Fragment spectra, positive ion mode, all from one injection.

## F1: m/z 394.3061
394.3055 638 C22H40N3O3+ (precursor)
377.3246 198
376.2580 239
326.2686 715
239.2368 177 C16H31O+
156.0766 999 C6H10N3O2+
110.0715 340 C5H8N3+
95.0858 167 C7H11+
89.0602 173
88.0397 333 C3H6NO2+
85.1018 152 C6H13+
71.0862 313 C5H11+
69.0454 635 C3H5N2+
57.0707 219 C4H9+
Interpretation: Tentative composition C22H40N3O3+. tR 4.2 min.

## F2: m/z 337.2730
337.2737 999 C21H37O3+ (precursor)
281.2106 933
263.2005 149 C17H27O2+ (C4H10O lost)
109.1012 237 C8H13+
107.0857 124 C8H11+
95.0859 373 C7H11+
95.0493 134 C6H7O+
93.0702 125 C7H9+
92.0227 139
83.0859 182 C6H11+
81.0704 268 C6H9+
69.0705 350 C5H9+
67.0549 220 C5H7+
57.0705 76 C4H9+
Interpretation: The ion is C21H37O3+. tR 4.3 min.

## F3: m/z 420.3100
352.2831 213
182.0810 999 C9H12NO3+
165.0544 522 C9H9O3+
156.0766 262
147.0441 72 C9H7O2+
136.0755 996 C8H10NO+
123.0440 111 C7H7O2+
119.0491 96 C8H7O+
110.0714 71
95.0859 61 C7H11+
92.0217 61
88.0398 76 C3H6NO2+
69.0704 69 C5H9+
69.0453 143
Interpretation: Likely Tyr-C16:0, CCCCCCCCCCCCCCCC(=O)NC(Cc1ccc(O)cc1)C(=O)O or a close isomer (C25H41NO4, [M+H]+). Class: Carboxylic acids and derivatives. tR 4.3 min.
Ranked candidates for C25H41NO4 [M+H]+: Tyr-C16:0, CCCCCCCCCCCCCCCC(=O)NC(Cc1ccc(O)cc1)C(=O)O, p=79% | none of these, p=21%

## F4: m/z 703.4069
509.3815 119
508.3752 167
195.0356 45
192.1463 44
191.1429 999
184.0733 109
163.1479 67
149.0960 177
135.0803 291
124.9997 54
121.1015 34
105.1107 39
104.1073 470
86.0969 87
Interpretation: By mass alone: 149.0960 C10H13O+, 135.0803 C9H11O+, 104.1073 C5H14NO+, 86.0969 C5H12N+. Often a marker: 104.1073 (choline); isomers are possible. No formula scored well. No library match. tR 4.6 min.

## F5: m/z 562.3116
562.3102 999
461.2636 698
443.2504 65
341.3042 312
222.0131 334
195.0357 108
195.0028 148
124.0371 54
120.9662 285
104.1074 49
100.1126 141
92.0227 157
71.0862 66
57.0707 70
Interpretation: The ion is C25H50NNaO9P+. tR 4.6 min.

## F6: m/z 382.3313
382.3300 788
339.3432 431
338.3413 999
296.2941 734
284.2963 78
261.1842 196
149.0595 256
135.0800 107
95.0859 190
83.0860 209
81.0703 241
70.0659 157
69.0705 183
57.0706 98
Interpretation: By mass alone: 95.0859 C7H11+, 83.0860 C6H11+, 81.0703 C6H9+, 70.0659 C4H8N+, 69.0705 C5H9+, 57.0706 C4H9+. Often a marker: 70.0659 (proline immonium); isomers are possible. No formula scored well. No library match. tR 4.7 min.

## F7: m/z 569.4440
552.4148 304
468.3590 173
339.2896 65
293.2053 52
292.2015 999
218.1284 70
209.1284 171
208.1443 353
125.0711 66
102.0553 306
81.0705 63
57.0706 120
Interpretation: By mass alone: 125.0711 C6H9N2O+, 102.0553 C4H8NO2+, 81.0705 C6H9+. No formula scored well. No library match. tR 5.1 min.

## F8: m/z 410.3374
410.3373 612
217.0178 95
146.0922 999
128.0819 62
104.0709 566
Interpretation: By mass alone: 128.0819 C5H10N3O+, 104.0709 C4H10NO2+. No formula scored well. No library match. tR 5.3 min.

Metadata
Species: Homo sapiens
Mass spectrometer: Q-Exactive MS
Study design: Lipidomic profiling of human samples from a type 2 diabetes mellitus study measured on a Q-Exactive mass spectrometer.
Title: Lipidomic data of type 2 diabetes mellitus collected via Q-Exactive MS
